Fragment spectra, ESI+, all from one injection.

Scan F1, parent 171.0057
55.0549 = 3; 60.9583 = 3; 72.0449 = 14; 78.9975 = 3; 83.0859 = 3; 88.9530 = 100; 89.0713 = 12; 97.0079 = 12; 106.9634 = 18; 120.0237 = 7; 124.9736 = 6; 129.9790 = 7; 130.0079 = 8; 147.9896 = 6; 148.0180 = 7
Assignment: Unassigned. Elutes at 254 s.

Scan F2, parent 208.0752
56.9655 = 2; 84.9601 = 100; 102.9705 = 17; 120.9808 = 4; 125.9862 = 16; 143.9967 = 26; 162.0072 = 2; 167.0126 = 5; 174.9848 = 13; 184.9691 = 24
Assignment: Likely calcium adduct ion: CaC8H17O2Na+. (p = 0.73). Elutes at 252 s.

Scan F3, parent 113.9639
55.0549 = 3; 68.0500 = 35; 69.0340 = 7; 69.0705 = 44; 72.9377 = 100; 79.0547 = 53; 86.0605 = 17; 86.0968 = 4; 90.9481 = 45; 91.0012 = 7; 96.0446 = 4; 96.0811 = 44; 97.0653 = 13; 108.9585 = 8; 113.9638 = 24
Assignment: Likely iron adduct ion: FeC2H4NO+. (p = 0.97). Elutes at 237 s.

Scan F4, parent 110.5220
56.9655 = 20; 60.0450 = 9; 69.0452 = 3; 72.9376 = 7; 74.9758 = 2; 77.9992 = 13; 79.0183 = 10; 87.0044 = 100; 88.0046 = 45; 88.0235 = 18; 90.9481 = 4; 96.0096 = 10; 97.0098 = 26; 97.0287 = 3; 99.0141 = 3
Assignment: No annotation. Elutes at 236 s.

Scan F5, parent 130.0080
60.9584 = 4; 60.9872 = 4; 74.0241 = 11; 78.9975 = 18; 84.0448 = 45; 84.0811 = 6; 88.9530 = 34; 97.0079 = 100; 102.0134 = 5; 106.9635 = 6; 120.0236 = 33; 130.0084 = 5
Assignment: Likely aluminium adduct ion: AlC3H5NO3+. (p = 0.52). Elutes at 245 s.

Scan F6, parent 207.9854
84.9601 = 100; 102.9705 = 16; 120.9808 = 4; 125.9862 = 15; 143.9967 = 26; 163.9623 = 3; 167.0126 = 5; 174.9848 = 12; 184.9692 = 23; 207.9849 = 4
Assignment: Reads as inorganic or metal-containing ion. (p = 0.80). Elutes at 255 s.

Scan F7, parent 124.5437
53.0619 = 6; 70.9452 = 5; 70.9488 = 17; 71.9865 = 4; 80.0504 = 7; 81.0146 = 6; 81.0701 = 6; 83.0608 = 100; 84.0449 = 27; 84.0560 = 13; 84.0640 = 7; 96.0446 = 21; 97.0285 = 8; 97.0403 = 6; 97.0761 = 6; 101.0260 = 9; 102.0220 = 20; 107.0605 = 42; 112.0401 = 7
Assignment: No confident match or formula. Elutes at 247 s.

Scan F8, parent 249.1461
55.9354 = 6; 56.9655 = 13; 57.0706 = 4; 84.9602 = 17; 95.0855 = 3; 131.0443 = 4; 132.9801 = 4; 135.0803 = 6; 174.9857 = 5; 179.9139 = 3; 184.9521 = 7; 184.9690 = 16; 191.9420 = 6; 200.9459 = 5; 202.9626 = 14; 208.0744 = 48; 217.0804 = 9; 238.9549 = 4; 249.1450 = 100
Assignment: Low-mass fragments fit 95.0855 C7H11+, 57.0706 C4H9+. Elutes at 253 s.

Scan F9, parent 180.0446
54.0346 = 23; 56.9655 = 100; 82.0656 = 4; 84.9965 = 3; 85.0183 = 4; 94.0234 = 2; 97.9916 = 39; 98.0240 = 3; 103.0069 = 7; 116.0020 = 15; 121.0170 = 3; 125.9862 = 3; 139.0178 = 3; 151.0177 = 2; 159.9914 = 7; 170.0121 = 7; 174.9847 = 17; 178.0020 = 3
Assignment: Likely calcium adduct ion: CaC6H10N3O+. (p = 0.64). Elutes at 253 s.

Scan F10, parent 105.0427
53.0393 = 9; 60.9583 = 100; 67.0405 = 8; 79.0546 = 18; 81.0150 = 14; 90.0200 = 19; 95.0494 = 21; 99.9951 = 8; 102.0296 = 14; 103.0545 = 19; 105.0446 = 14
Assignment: Low-mass fragments fit 53.0393 C4H5+. Elutes at 242 s.

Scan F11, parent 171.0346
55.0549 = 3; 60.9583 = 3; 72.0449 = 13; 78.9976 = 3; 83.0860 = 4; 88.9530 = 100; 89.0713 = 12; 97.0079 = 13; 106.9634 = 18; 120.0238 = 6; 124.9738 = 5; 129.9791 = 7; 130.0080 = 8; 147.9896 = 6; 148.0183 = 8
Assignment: No confident match or formula. Elutes at 241 s.

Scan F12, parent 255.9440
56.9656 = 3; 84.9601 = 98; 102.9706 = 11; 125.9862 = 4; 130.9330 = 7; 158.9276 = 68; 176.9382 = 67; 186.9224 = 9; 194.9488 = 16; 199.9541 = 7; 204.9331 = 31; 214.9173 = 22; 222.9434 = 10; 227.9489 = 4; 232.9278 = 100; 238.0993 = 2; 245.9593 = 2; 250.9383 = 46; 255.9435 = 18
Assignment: Reads as inorganic or metal-containing ion. (p = 0.80). Elutes at 251 s.

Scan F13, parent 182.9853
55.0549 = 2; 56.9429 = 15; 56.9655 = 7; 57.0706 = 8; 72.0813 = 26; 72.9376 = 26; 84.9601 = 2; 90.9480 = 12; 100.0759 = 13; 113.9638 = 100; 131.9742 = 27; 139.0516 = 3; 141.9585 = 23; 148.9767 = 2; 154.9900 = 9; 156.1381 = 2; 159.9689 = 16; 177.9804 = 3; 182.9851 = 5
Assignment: Likely iron adduct ion: FeC5H7N2O2+. (p = 0.82). Elutes at 256 s.

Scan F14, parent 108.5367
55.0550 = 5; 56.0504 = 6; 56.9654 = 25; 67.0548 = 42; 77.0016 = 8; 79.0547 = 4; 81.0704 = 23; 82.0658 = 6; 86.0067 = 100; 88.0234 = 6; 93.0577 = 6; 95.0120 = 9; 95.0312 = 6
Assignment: Unknown. Elutes at 258 s.

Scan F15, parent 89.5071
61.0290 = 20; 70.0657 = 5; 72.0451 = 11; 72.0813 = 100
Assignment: Not annotated. Elutes at 258 s.

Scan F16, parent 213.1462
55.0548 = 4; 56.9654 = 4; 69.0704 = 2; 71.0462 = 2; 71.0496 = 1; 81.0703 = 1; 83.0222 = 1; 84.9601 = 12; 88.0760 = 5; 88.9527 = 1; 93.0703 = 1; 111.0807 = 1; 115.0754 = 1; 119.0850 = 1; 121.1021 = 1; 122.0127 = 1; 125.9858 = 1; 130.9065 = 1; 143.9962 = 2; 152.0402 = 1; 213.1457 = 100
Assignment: Not annotated. Elutes at 250 s.

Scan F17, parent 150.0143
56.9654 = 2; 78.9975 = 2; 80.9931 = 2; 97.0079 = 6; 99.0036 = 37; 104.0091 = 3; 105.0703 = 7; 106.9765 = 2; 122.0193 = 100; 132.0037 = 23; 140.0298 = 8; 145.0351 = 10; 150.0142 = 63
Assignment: Precursor loses H2O to 132.0037, CO to 122.0193. Elutes at 252 s.

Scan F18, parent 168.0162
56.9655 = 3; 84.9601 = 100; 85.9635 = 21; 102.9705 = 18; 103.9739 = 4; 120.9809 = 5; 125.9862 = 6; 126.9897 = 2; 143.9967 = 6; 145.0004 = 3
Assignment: Reads as inorganic or metal-containing ion. (p = 0.80). Elutes at 241 s.

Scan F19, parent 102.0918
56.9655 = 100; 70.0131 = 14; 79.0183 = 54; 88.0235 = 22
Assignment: Tentative composition C5H12NO+. Another ion of the same compound would help confirm this. Some main peaks are unassigned, so the spectrum may be mixed. Elutes at 248 s.

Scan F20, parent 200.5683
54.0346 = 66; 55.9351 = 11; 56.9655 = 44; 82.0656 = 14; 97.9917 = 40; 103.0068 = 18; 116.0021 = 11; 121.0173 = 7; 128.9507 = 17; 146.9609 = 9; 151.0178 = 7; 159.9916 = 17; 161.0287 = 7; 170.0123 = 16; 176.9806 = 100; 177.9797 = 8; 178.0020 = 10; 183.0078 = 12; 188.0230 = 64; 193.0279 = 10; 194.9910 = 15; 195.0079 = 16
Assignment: Unknown. Elutes at 250 s.

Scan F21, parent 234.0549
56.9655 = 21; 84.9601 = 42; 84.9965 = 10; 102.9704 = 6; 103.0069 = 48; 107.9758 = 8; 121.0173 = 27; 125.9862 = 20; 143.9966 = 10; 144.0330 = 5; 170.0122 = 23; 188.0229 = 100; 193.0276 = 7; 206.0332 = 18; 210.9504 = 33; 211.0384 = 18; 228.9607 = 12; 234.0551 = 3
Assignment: Likely calcium adduct ion: CaC9H12N3O2+. (p = 0.63). Elutes at 256 s.

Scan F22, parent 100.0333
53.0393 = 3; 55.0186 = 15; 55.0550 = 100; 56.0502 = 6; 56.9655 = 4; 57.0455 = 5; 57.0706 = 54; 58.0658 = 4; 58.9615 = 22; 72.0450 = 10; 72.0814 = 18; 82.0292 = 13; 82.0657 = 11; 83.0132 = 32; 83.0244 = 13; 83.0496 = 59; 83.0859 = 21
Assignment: Low-mass fragments fit 55.0550 C4H7+. Elutes at 248 s.

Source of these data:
Acquired on: Q Exactive Plus
Preparation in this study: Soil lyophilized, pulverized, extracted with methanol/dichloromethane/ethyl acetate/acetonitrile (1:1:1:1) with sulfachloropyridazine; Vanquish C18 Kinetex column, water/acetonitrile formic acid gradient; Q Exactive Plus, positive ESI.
Run details: setting: city: Oklahoma City; method: C18 reverse phase, positive mode, Q Exactive Plus; extract: methanol/dichloromethane/ethyl acetate/acetonitrile 1:1:1:1; state: OK; material: backyard soil
Data set: Universtiy of Oklahoma USA soils 2019
Tags: soil, citizen science
MassIVE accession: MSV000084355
